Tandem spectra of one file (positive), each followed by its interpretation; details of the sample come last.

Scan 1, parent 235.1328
Ion at 235.1333, int. 9999 = precursor
Ion at 161.0596, int. 1007 = C10H9O2+
Ion at 161.1321, int. 785 = C12H17+
Ion at 151.0762, int. 716 = C9H11O2+
Ion at 175.0758, int. 687 = C11H11O2+
Ion at 197.0399, int. 649
Ion at 179.1514, int. 640
Ion at 150.0443, int. 572
Ion at 151.0132, int. 521
Ion at 104.0154, int. 518
Assignment: Tentative composition C14H19O3+. Confidence 0.82. RT = 10.4 min.
Ranked candidates for C14H18O3 [M+H]+: CC1(C)CCc2cc3c(cc2O1)OCCC3O: 0.11; not listed: 0.89

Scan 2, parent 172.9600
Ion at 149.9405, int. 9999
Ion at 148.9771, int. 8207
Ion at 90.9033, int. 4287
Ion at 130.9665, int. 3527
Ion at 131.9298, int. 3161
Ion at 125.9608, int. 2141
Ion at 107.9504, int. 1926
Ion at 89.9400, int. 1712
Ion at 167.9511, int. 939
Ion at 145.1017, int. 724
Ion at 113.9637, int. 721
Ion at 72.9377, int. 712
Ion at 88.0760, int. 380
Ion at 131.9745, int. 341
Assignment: Likely inorganic or metal-containing ion. Confidence 0.80. RT = 10.4 min

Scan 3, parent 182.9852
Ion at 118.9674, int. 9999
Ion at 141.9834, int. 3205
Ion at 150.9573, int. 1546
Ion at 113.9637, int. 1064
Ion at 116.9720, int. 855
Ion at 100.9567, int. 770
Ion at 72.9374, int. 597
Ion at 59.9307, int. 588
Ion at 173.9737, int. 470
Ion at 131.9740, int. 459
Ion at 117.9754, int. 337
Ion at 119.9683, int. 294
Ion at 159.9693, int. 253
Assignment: Likely inorganic or metal-containing ion. Confidence 0.80. RT = 10.6 min

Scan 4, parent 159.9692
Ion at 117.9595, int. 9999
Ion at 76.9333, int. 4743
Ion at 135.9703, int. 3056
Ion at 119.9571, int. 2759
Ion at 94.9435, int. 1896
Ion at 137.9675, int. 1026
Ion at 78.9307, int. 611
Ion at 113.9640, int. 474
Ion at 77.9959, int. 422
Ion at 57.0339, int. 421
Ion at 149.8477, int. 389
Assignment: Likely inorganic or metal-containing ion. Confidence 0.80. RT = 10.3 min

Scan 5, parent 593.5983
Ion at 310.3095, int. 9999 = C20H40NO+
Ion at 309.3262, int. 2971 = C20H41N2+
Ion at 327.3377, int. 1489 = C20H43N2O+
Ion at 311.3138, int. 1454
Ion at 279.3489, int. 313
Ion at 85.0378, int. 258
Ion at 88.9532, int. 255
Ion at 53.8947, int. 217
Assignment: [M+H]+ of C38H76N2O2; a weak lead is CCCCCCCCCCCCCCCCCC(=O)NCCNC(=O)CCCCCCCCCCCCCCCCC or something close to it. Likely class: Fatty Acyls. Confidence 0.52. RT = 10.6 min.
Ranked candidates for C38H76N2O2 [M+H]+: CCCCCCCCCCCCCCCCCC(=O)NCCNC(=O)CCCCCCCCCCCCCCCCC: 0.44; not listed: 0.56

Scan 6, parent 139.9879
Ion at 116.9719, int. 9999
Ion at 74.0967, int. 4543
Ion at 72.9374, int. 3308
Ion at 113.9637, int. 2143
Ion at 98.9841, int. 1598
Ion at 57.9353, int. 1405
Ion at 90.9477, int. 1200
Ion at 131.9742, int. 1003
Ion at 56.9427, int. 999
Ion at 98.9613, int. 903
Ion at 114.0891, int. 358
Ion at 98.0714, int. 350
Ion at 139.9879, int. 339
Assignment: Likely inorganic or metal-containing ion. Confidence 0.80. RT = 10.5 min

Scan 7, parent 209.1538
Ion at 209.1537, int. 9999 = precursor
Ion at 117.9595, int. 1059
Ion at 193.1224, int. 637 = C12H17O2+
Ion at 57.0704, int. 488 = C4H9+
Ion at 111.0441, int. 364 = C6H7O2+
Ion at 135.9700, int. 327
Ion at 181.1221, int. 318 = C11H17O2+
Ion at 144.9666, int. 186
Ion at 125.0598, int. 173 = C7H9O2+
Ion at 149.0597, int. 166
Ion at 191.1067, int. 156
Ion at 153.0911, int. 155 = C9H13O2+
Ion at 153.0546, int. 136
Ion at 163.1116, int. 121 = C11H15O+
Assignment: Tentative composition C13H21O2+. Confidence 0.87. RT = 10.4 min.
Ranked candidates for C13H20O2 [M+H]+: 4-Heptyloxyphenol, CCCCCCCOc1ccc(O)cc1: 0.24; ethyl 4,7,7-trimethylbicyclo[2.2.1]hept-2-ene-2-carboxylate, CCOC(=O)C1=CC2(C)CCC1C2(C)C: 0.03; not listed: 0.73

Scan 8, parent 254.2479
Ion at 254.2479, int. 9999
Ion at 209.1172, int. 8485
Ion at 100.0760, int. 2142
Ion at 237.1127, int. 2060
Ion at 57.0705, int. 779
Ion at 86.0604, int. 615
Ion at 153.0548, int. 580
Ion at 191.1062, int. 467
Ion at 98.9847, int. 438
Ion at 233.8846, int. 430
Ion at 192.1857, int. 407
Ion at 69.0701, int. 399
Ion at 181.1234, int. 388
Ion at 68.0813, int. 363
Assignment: The ion is C16H32NO+. This scan alone may not settle the call. RT = 10.4 min

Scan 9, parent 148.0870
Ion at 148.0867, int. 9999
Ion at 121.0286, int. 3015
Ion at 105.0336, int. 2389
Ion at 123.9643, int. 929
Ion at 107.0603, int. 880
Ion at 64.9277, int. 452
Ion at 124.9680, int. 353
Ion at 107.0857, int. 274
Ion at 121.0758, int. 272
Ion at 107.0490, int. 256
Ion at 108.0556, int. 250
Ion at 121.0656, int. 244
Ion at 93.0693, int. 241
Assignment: Tentative composition C8H10N3+. This scan alone may not settle the call. RT = 10.5 min

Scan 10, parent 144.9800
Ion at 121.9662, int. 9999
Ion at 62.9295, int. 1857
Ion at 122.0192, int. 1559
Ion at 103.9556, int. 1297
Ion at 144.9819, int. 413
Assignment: Likely inorganic or metal-containing ion. Confidence 0.80. RT = 10.2 min

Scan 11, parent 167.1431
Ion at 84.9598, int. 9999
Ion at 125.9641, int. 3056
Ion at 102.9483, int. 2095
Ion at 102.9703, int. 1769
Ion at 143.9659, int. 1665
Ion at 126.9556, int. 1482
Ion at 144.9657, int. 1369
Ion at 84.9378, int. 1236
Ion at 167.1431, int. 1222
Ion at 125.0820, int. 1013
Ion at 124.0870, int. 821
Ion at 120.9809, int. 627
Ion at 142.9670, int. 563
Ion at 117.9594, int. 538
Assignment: Likely inorganic or metal-containing ion. Confidence 0.80. RT = 10.3 min

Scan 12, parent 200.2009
Ion at 200.2008, int. 9999 = precursor
Ion at 117.9594, int. 3215
Ion at 74.0968, int. 2451 = C4H12N+
Ion at 88.0757, int. 1741 = C4H10NO+
Ion at 135.9703, int. 1112
Ion at 102.0914, int. 1001 = C5H12NO+
Ion at 57.0703, int. 779 = C4H9+
Ion at 100.0756, int. 720 = C5H10NO+
Ion at 76.9332, int. 427
Ion at 74.0605, int. 287 = C3H8NO+
Ion at 159.1167, int. 243
Ion at 71.0859, int. 231 = C5H11+
Ion at 82.1077, int. 231
Ion at 158.1541, int. 214 = C9H20NO+
Assignment: C12H26NO+; most likely C12H25NO as [M+H]+. No structure assigned. Likely class: Fatty Acyls. Confidence 0.99. RT = 10.5 min.
Ranked candidates for C12H25NO [M+H]+: N,N-diethyloctanamide, CCCCCCCC(=O)N(CC)CC: 0.09; Dodecanamide, CCCCCCCCCCCC(N)=O: 0.07; not listed: 0.84

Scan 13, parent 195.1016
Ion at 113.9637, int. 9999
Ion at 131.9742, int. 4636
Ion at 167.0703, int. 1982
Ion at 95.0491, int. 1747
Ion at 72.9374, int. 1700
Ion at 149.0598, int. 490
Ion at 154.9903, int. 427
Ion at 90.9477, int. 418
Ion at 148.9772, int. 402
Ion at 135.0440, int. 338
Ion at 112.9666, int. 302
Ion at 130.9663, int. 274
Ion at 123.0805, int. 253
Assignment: Tentative composition C11H15O3+. Some main peaks are unassigned, so the spectrum may be mixed. RT = 10.5 min

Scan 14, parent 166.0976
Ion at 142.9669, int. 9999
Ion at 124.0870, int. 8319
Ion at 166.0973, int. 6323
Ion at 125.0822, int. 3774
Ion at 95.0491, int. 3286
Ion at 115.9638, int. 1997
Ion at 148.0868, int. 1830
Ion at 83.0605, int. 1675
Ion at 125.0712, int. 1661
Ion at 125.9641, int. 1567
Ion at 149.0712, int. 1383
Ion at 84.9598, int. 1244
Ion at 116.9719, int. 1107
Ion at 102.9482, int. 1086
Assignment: C8H12N3O+; most likely C8H11N3O as [M+H]+. No structure assigned. RT = 10.5 min

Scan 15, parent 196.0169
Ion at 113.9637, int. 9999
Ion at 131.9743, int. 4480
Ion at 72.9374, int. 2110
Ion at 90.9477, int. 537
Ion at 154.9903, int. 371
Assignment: Likely inorganic or metal-containing ion. Confidence 0.80. RT = 10.5 min

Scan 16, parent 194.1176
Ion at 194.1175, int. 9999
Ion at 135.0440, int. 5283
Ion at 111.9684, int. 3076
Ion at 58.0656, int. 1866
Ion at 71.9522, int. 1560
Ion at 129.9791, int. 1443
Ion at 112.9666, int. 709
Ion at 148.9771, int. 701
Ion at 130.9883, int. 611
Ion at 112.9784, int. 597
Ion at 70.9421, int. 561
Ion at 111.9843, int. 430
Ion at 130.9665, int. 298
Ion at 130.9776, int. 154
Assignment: C11H16NO2+; most likely C11H16NO2 as [M]+. No structure assigned. RT = 10.2 min

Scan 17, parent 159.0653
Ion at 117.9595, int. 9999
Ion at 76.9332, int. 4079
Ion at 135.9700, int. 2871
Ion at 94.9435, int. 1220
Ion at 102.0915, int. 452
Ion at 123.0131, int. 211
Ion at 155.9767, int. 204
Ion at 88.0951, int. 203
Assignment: Likely inorganic or metal-containing ion. Confidence 0.80. RT = 10.4 min

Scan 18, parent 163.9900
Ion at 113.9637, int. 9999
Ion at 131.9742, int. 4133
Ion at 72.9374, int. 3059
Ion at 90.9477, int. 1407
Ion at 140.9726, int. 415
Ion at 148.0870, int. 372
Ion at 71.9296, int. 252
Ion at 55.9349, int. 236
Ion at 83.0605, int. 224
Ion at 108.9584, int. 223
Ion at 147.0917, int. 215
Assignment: Likely inorganic or metal-containing ion. Confidence 0.80. RT = 10.4 min

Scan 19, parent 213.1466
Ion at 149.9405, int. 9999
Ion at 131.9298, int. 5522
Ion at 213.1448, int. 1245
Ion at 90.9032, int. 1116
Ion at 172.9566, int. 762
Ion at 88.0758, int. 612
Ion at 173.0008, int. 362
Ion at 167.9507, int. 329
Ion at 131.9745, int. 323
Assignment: Likely inorganic or metal-containing ion. Confidence 0.80. RT = 10.3 min

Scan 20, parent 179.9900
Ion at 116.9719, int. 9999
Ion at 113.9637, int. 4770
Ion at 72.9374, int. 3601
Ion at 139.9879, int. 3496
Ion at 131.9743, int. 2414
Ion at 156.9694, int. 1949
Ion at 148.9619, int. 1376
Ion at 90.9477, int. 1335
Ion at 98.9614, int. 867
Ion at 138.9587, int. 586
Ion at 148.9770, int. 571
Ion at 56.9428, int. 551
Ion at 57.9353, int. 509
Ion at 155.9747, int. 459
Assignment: Likely inorganic or metal-containing ion. Confidence 0.80. RT = 10.6 min

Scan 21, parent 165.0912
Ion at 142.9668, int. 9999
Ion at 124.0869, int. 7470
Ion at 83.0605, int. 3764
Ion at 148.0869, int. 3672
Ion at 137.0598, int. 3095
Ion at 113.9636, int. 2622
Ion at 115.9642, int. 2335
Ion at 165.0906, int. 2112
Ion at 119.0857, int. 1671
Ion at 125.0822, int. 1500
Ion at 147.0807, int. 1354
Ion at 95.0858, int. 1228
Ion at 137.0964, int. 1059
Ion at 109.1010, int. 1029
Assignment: The ion is C10H13O2+. RT = 10.5 min

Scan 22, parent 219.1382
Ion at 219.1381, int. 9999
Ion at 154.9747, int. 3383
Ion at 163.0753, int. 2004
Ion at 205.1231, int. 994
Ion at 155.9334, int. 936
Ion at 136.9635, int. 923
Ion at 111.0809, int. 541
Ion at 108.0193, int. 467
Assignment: The ion is C14H19O2+. This scan alone may not settle the call. RT = 10.4 min

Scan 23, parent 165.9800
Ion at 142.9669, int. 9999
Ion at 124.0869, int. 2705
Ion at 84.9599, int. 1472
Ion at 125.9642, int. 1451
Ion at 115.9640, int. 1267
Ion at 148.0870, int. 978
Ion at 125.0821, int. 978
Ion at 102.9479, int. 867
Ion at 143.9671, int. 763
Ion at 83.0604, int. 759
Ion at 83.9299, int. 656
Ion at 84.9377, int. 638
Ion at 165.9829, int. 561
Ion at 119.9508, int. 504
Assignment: Likely inorganic or metal-containing ion. This scan alone may not settle the call. Confidence 0.78. RT = 10.4 min

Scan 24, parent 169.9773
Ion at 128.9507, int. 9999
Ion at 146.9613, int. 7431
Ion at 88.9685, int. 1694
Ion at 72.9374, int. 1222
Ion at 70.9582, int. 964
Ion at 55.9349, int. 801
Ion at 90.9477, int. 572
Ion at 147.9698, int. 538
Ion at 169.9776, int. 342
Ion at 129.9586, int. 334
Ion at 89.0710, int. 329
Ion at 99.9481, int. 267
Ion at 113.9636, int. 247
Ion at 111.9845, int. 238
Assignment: Likely inorganic or metal-containing ion. Confidence 0.80. RT = 10.3 min

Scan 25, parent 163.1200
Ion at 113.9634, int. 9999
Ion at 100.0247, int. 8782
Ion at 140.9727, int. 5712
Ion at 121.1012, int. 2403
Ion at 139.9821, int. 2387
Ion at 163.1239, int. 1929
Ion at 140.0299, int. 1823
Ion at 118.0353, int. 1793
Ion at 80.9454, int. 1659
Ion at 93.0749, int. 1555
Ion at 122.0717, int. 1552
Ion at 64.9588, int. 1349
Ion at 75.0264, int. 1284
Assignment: Likely inorganic or metal-containing ion. This scan alone may not settle the call. Confidence 0.78. RT = 10.2 min

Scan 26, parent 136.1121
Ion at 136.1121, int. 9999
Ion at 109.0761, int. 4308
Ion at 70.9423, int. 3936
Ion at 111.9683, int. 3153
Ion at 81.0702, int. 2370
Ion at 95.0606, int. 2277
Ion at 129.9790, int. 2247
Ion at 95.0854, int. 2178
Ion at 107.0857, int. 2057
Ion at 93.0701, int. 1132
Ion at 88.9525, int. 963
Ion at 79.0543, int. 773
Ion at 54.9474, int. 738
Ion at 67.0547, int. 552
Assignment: The ion is C9H14N+. RT = 10.3 min

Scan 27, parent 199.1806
Ion at 74.0967, int. 9999 = C4H12N+
Ion at 117.9594, int. 4375
Ion at 100.0758, int. 3249 = C5H10NO+
Ion at 199.1810, int. 3171 = precursor
Ion at 135.9703, int. 1760
Ion at 158.1543, int. 628 = C9H20NO+
Ion at 116.9620, int. 560
Ion at 134.9729, int. 543
Ion at 133.9745, int. 389
Ion at 170.0180, int. 374
Ion at 149.1475, int. 345
Assignment: C11H23N2O+; most likely C11H22N2O as [M+H]+. No structure assigned. Likely class: Organic carbonic acids and derivatives. Confidence 0.76. RT = 10.6 min.
Ranked candidates for C11H22N2O [M+H]+: 3-cyclohexyl-1,1-diethylurea, CCN(CC)C(=O)NC1CCCCC1: 0.35; not listed: 0.65

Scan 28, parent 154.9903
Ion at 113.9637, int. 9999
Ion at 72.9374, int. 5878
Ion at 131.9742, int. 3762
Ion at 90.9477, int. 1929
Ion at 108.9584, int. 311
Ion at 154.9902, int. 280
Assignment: Likely inorganic or metal-containing ion. Confidence 0.80. RT = 10.4 min

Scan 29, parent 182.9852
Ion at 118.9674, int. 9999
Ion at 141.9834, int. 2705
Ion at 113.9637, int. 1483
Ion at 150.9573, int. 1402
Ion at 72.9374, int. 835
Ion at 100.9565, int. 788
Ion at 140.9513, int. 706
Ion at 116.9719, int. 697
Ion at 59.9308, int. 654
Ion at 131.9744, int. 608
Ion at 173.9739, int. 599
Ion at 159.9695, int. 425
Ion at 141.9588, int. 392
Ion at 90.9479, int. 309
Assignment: Likely inorganic or metal-containing ion. Confidence 0.80. RT = 10.3 min

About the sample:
Instrument: Q Exactive
Method: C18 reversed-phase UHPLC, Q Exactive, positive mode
Run type: blank
Study: SEED - Rat Cecum
